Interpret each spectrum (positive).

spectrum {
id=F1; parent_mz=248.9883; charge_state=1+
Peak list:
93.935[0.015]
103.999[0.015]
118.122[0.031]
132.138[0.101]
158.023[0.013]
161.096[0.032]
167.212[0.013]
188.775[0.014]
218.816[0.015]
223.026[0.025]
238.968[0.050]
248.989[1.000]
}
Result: No confident formula. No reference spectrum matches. Observed at 55.5 min.

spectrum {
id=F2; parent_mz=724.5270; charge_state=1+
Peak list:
361.384[0.304] <C26H49+>
364.334[1.000]
583.605[0.028]
706.650[0.132]
}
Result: Ion formula C41H75NO7P+; adduct and structure open. Class: Glycerophospholipids. This scan alone may not settle the call. Estimated probability 0.96. Observed at 55.5 min.

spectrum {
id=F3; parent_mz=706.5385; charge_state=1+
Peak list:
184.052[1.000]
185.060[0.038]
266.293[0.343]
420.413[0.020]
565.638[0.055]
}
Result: Probably PC 30:0, C38H76NO8P, as [M+H]+. Estimated probability 0.74. Observed at 55.6 min.

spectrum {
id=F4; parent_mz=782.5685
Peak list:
183.994[1.000]
598.603[0.089]
599.647[0.048]
640.635[0.028]
641.624[0.064]
721.793[0.070]
722.596[0.491]
723.570[0.252] <C43H80O6P+ (loss of CHNO2)>
724.581[0.197]
}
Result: Probably PC 36:4, C44H80NO8P, as [M+H]+. This scan alone may not settle the call. Estimated probability 0.85. Observed at 55.6 min.

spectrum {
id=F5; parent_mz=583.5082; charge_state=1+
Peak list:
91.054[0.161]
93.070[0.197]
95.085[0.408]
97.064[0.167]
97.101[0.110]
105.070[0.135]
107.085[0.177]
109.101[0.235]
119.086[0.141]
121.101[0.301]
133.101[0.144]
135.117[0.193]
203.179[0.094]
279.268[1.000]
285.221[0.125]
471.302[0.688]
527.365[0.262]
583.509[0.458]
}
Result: Small ions: 135.117 C10H15+, 133.101 C10H13+, 121.101 C9H13+, 119.086 C9H11+, 109.101 C8H13+, 107.085 C8H11+, 105.070 C8H9+, 97.101 C7H13+, 97.064 C6H9O+, 95.085 C7H11+, 93.070 C7H9+, 91.054 C7H7+. Often a marker: 91.054 (benzyl or tropylium); isomers are possible. No confident formula. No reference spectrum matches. Observed at 55.6 min.

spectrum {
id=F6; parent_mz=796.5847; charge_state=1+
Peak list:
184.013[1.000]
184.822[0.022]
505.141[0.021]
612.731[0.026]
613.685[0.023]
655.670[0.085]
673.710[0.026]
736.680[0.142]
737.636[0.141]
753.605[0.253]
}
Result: Tentative composition C45H83NO8P+. Estimated probability 0.77. Observed at 55.7 min.

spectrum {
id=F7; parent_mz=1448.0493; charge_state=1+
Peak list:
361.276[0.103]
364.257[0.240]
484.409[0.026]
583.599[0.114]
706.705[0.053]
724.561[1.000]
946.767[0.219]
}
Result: Ion formula C82H149N2O14P2+; adduct and structure open. This ion alone may not settle the call. Some main peaks are unassigned, so the spectrum may be mixed. Observed at 55.7 min.

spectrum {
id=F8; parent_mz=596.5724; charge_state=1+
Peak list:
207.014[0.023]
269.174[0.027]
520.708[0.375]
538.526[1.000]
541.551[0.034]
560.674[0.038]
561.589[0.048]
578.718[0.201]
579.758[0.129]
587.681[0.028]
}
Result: Reads as inorganic or metal-containing ion. Estimated probability 0.65. Observed at 55.8 min.

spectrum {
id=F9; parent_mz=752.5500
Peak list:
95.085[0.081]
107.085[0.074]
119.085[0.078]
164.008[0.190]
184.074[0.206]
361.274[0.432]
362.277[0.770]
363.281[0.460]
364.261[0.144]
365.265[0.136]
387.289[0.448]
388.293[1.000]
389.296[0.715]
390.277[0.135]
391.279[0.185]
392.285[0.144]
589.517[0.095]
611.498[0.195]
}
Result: Tentative composition C43H77NO7P+. The selected precursor is its M+2 isotope peak. Estimated probability 0.71. Observed at 55.9 min.

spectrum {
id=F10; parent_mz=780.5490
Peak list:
146.982[0.254] <C2H5NaO4P+>
184.073[1.000]
353.305[0.085] <C22H41O3+>
575.503[0.146] <C37H67O4+>
597.485[0.436]
639.534[0.330]
721.477[0.213] <C39H71NaO8P+ (loss of C3H9N)>
780.549[0.116] <precursor>
}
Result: Tentative composition C42H80NNaO8P+. Class: Glycerophospholipids. Estimated probability 0.64. Observed at 56.0 min.

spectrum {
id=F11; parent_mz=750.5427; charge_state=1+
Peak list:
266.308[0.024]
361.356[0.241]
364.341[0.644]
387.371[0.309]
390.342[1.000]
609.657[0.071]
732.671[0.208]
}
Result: Ion formula C43H77NO7P+; adduct and structure open. This scan alone may not settle the call. Estimated probability 0.98. Observed at 56.0 min.

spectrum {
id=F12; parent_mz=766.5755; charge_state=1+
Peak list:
183.992[1.000] <C7H5O4P+•>
480.412[0.027]
526.434[0.115]
625.630[0.583]
668.646[0.031]
}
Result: Tentative composition C44H81NO7P+. This scan alone may not settle the call. Estimated probability 0.81. Observed at 56.1 min.

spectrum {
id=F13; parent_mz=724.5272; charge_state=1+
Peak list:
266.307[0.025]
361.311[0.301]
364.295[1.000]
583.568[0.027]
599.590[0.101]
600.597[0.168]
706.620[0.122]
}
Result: Tentative composition C41H75NO7P+. This scan alone may not settle the call. Observed at 56.7 min.

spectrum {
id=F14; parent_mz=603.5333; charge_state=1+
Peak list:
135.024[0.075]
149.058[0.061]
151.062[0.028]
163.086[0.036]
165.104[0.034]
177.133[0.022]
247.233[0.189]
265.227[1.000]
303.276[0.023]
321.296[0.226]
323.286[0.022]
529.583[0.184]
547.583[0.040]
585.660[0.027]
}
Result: Ion formula C39H71O4+; adduct and structure open. This scan alone may not settle the call. Some main peaks are unassigned, so the spectrum may be mixed. Observed at 56.8 min.

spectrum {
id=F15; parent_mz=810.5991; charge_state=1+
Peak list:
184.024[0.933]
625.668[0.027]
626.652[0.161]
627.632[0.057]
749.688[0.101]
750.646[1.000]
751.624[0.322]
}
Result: Tentative composition C46H85NO8P+. Some main peaks are unassigned, so the spectrum may be mixed. Observed at 57.3 min.

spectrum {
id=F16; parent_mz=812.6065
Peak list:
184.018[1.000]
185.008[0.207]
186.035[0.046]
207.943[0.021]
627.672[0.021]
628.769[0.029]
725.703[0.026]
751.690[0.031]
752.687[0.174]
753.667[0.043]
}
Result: Tentative composition C46H85NO8P+. The selected precursor is its M+2 isotope peak. Observed at 57.4 min.

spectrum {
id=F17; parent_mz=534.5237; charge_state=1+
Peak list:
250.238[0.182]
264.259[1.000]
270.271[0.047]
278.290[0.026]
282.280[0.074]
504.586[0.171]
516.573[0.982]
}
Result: Ion formula C35H68NO2+; adduct and structure open. This scan alone may not settle the call. Some main peaks are unassigned, so the spectrum may be mixed. Observed at 57.4 min.

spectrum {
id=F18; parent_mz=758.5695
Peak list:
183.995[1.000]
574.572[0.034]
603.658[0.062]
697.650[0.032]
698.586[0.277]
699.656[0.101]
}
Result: [M+H]+ of PC 34:2, C42H80NO8P. This scan alone may not settle the call. Estimated probability 0.91. Observed at 57.4 min.

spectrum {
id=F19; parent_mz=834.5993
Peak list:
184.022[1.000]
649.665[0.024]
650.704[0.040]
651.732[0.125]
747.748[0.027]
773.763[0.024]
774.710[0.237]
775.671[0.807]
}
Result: Tentative composition C48H85NO8P+. This scan alone may not settle the call. Some main peaks are unassigned, so the spectrum may be mixed. Observed at 57.8 min.

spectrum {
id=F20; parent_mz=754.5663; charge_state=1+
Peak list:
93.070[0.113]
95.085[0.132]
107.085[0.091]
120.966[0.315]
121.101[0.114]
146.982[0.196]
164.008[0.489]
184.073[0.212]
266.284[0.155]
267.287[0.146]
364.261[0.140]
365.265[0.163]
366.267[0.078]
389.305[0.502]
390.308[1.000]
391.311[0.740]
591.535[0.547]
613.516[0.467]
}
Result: Small ions: 121.101 C9H13+, 107.085 C8H11+, 95.085 C7H11+, 93.070 C7H9+. No confident formula. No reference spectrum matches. Observed at 58.0 min.

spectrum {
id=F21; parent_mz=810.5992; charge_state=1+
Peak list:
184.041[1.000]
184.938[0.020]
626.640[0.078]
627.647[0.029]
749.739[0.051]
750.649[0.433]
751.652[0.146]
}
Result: Tentative composition C46H85NO8P+. Observed at 58.4 min.

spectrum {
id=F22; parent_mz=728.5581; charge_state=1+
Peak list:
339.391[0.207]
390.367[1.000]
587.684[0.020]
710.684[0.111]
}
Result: Ion formula C41H79NO7P+; adduct and structure open. This scan alone may not settle the call. Some main peaks are unassigned, so the spectrum may be mixed. Observed at 58.4 min.

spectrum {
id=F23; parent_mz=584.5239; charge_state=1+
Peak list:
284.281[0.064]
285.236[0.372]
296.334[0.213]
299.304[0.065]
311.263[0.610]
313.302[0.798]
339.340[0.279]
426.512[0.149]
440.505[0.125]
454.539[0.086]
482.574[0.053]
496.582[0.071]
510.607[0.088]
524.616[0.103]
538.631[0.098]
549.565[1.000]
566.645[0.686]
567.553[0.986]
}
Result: Tentative composition C35H70NO5+. Some main peaks are unassigned, so the spectrum may be mixed. Observed at 58.5 min.

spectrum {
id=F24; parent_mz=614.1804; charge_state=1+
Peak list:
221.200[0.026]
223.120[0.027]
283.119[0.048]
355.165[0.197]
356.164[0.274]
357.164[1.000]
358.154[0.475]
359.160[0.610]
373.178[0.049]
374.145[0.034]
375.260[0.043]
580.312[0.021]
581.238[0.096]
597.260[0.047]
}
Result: Tentative formulas, best first: C29H32N3O10S+, score 0.13. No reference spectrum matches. Observed at 58.5 min.

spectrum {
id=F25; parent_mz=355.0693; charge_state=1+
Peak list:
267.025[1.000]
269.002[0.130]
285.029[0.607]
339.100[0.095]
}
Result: Reads as siloxane background ion. This scan alone may not settle the call. Estimated probability 0.93. Observed at 58.5 min.

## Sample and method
Species: Homo sapiens
MS platform: LTQ Orbitrap Velos
Run details: time: 24 h; material: primary lung fibroblasts; method: lipidomics LC-MS/MS, positive mode, HSS T3, LTQ Orbitrap Velos; treatment: icMERS-CoV infection
Project: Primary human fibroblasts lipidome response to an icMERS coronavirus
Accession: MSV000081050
